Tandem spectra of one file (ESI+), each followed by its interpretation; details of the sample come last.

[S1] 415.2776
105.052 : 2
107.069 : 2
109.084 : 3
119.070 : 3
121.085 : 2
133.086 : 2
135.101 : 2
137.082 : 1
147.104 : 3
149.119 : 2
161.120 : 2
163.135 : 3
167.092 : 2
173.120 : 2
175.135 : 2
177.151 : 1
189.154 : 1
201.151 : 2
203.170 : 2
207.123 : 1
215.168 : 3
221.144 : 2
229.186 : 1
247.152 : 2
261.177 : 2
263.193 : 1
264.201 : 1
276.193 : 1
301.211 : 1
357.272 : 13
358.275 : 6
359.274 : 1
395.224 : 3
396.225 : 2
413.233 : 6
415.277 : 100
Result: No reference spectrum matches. Formula: undetermined. By mass alone: 135.101 C6H15O3+, 119.070 C5H11O3+. RT 5.8 min.

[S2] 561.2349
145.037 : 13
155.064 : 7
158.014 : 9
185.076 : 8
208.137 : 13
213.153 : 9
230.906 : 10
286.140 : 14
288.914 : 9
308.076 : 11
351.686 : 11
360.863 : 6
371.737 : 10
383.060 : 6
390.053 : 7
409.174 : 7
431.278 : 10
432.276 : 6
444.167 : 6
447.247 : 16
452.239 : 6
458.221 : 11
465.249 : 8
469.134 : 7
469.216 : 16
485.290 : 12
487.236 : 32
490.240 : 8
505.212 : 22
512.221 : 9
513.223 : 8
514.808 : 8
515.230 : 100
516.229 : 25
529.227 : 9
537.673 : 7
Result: Best ion formula, uncertain: C29H37O11+. This scan alone may not settle the call. Some main peaks are unassigned, so the spectrum may be mixed. RT 4.8 min.

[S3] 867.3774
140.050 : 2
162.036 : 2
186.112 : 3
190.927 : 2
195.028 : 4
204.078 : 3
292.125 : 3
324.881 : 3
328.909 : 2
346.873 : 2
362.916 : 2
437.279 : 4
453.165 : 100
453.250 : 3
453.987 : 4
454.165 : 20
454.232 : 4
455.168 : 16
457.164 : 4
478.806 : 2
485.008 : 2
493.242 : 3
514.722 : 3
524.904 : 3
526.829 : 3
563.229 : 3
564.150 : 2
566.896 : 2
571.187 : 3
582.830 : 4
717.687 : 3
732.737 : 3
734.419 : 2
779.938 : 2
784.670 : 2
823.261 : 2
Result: Best ion formula, uncertain: C44H60NaO16+. (p = 0.53). RT 5.4 min.

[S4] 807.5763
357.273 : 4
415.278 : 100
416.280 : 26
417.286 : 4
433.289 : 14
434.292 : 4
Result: Ion formula C48H80NaO8+; adduct and structure open. This scan alone may not settle the call. Some main peaks are unassigned, so the spectrum may be mixed. RT 5.7 min.

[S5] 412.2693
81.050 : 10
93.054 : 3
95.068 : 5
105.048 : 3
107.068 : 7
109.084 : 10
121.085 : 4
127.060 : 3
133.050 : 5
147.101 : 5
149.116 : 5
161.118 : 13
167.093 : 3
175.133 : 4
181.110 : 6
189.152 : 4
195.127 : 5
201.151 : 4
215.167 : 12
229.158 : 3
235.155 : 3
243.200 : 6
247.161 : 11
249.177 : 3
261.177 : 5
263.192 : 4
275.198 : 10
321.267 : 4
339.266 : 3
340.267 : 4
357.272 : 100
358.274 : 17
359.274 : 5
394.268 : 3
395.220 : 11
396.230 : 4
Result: Best ion formula, uncertain: C22H38NO6+. This scan alone may not settle the call. Some main peaks are unassigned, so the spectrum may be mixed. RT 5.8 min.

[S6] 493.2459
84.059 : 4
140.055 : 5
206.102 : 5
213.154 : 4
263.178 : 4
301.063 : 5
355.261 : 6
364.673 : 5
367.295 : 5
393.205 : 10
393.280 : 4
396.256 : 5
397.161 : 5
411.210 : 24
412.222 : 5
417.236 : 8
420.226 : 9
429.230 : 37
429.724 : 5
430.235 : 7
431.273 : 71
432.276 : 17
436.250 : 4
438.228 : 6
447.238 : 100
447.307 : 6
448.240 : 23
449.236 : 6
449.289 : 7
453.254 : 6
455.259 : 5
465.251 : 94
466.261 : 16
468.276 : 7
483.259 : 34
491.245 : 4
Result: Best ion formula, uncertain: C27H33N4O5+. This scan alone may not settle the call. (p = 0.82). RT 4.8 min.
Peak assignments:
  140.055 = C3H10NO5+
  206.102 = C8H16NO5+
  263.178 = C20H23+
  412.222 = C23H30N3O4+ (C4H3NO lost)
  420.226 = C25H30N3O3+ (C2H3NO2 lost)
  429.230 = C26H29N4O2+ (CH2O2 + H2O lost)
  438.228 = C26H32NO5+ (CHN3 lost)
  447.238 = C26H31N4O3+ (CH2O2 lost)
  465.251 = C26H33N4O4+ (CO lost)

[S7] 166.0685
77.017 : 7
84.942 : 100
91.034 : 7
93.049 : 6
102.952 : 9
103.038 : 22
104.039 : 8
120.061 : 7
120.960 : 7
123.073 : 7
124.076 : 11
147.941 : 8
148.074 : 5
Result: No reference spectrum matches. Formula: undetermined. By mass alone: 103.038 C4H7O3+. RT 4.6 min.

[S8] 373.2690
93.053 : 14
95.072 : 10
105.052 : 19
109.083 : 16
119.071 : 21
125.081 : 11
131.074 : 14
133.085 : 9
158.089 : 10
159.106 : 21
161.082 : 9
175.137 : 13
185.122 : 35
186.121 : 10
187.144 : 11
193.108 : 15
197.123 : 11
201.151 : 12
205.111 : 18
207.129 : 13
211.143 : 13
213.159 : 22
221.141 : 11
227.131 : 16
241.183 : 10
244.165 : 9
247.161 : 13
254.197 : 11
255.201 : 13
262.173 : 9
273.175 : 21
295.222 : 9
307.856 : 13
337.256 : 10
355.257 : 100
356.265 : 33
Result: Best ion formula, uncertain: C19H37N2O5+. RT 5.5 min.

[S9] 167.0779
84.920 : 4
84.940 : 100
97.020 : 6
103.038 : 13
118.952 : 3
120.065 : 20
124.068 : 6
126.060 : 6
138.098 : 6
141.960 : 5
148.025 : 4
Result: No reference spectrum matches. Formula: undetermined. By mass alone: 120.065 C4H10NO3+. RT 5.3 min.

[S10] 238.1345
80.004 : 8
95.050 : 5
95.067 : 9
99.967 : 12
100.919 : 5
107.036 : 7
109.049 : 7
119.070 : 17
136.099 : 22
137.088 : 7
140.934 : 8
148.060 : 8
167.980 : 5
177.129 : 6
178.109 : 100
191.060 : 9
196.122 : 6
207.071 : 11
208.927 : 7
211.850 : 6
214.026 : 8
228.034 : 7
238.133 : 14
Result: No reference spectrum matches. Formula: undetermined. RT 4.3 min.

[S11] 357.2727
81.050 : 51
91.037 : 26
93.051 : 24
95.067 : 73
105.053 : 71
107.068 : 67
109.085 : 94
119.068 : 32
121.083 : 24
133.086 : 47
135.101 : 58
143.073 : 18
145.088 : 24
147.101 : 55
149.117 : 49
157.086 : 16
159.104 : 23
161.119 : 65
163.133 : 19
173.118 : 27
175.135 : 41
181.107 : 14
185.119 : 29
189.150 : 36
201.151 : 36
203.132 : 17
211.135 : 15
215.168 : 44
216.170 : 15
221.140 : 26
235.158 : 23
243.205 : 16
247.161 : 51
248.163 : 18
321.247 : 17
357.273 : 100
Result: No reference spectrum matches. Formula: undetermined. By mass alone: 163.133 C8H19O3+, 149.117 C7H17O3+, 135.101 C6H15O3+. RT 5.7 min.

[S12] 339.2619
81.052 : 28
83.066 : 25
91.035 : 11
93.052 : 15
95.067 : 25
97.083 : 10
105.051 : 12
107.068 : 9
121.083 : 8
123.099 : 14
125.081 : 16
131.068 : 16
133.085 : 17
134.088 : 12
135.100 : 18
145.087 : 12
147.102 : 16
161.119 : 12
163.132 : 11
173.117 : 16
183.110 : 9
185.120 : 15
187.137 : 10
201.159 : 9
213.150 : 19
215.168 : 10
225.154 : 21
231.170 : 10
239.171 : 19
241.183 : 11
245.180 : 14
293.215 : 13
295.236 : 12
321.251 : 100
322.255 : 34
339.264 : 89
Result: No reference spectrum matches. Formula: undetermined. Neutral losses: H2O to 321.251. By mass alone: 163.132 C8H19O3+, 147.102 C7H15O3+. RT 5.8 min.

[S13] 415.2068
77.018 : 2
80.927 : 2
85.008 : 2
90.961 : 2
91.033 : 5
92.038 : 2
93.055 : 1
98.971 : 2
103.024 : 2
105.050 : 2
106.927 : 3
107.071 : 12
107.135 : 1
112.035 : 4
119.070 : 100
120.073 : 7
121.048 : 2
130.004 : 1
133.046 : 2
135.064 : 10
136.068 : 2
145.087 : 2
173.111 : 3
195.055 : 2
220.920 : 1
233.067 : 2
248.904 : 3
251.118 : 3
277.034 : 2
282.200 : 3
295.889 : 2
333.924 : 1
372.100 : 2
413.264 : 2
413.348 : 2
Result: Best ion formula, uncertain: C22H32NaO6+. This scan alone may not settle the call. (p = 0.65). RT 5.4 min.
Peak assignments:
  107.071 = C4H11O3+
  119.070 = C5H11O3+
  135.064 = C5H11O4+

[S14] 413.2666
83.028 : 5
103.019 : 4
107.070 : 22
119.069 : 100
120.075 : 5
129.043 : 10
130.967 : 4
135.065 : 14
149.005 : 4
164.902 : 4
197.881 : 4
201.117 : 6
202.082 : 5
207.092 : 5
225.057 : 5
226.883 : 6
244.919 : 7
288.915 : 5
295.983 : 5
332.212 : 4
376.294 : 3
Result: Best ion formula, uncertain: C24H38NaO4+. This scan alone may not settle the call. RT 5.5 min.

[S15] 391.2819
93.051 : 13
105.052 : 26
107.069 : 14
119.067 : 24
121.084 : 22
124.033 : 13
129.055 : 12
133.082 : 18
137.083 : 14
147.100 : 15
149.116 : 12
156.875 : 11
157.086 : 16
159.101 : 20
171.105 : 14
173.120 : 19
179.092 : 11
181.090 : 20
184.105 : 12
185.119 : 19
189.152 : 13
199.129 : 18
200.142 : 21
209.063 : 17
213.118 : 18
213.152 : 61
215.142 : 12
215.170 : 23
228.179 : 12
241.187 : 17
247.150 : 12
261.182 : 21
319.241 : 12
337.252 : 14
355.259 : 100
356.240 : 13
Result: Best ion formula, uncertain: C24H39O4+. This scan alone may not settle the call. Some main peaks are unassigned, so the spectrum may be mixed. RT 4.6 min.

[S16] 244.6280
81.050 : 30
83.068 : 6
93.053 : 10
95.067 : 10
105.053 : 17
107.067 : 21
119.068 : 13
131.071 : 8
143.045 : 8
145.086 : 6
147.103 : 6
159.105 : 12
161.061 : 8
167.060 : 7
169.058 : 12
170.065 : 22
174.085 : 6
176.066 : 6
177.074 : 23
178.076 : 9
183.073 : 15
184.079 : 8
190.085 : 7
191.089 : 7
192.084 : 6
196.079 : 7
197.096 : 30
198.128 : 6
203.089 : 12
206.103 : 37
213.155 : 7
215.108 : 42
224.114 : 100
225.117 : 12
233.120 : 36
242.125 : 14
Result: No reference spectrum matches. Formula: undetermined. RT 4.8 min.

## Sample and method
Mass spectrometer: maXis
Preparation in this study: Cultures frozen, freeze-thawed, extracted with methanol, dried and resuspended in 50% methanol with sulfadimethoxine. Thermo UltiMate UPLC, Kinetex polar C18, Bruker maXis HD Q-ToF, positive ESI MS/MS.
Sample: time: 72 h anaerobic incubation; strain: Lactobacillus gasseri EX336960VC06; method: polar C18 reverse phase, positive ESI, maXis Q-ToF; medium: reinforced clostridial medium with bile salts; extract: methanol; run type: medium control
Study: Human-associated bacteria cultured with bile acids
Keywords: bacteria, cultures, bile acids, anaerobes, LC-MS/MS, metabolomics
